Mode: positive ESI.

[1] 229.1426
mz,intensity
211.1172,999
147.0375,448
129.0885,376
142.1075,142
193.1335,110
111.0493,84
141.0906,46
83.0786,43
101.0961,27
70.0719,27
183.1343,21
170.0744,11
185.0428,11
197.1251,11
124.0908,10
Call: Tentative composition C12H21O4+. A better scan would help confirm this. Much of the strong signal is not assigned to this ion. Eluted at 4.9 min.

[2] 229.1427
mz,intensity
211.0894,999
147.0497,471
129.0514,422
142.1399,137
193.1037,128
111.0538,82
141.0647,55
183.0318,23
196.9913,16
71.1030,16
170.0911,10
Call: Tentative composition C12H21O4+. A better scan would help confirm this. Much of the strong signal is not assigned to this ion. Eluted at 4.8 min.

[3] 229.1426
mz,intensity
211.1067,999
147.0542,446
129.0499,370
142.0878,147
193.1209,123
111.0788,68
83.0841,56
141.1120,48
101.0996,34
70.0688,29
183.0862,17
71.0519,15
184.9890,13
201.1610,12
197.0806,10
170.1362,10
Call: The ion is C12H21O4+. A better scan would help confirm this. Much of the strong signal is not assigned to this ion. Eluted at 4.8 min.

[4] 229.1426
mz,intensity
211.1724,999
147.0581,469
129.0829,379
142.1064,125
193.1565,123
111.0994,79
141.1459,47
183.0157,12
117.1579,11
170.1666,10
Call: Tentative composition C12H21O4+. A better scan would help confirm this. Much of the strong signal is not assigned to this ion. Eluted at 4.7 min.

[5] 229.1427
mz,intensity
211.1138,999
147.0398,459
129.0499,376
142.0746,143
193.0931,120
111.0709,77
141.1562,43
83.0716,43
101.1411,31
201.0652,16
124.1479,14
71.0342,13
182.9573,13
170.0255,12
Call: Tentative composition C12H21O4+. A better scan would help confirm this. Much of the strong signal is not assigned to this ion. Eluted at 4.8 min.

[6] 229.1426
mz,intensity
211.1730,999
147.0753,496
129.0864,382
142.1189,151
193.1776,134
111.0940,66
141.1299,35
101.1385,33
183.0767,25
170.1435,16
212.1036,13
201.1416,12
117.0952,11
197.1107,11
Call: Tentative composition C12H21O4+. A better scan would help confirm this. Much of the strong signal is not assigned to this ion. Eluted at 4.7 min.

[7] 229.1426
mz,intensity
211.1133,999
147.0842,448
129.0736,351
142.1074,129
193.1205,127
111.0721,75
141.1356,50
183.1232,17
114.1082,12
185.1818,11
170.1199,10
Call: Tentative composition C12H21O4+. A better scan would help confirm this. Much of the strong signal is not assigned to this ion. Eluted at 4.8 min.

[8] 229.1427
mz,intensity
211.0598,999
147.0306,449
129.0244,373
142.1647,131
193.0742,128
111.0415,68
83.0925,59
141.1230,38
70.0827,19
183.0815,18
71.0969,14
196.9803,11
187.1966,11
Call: Tentative composition C12H21O4+. A better scan would help confirm this. Much of the strong signal is not assigned to this ion. Eluted at 4.8 min.

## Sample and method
Source: Homo sapiens
Mass spectrometer: LTQ Orbitrap Velos (Thermo Scientific)
Preparation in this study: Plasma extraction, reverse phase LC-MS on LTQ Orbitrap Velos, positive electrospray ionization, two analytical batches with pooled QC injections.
Material: maternal plasma
Data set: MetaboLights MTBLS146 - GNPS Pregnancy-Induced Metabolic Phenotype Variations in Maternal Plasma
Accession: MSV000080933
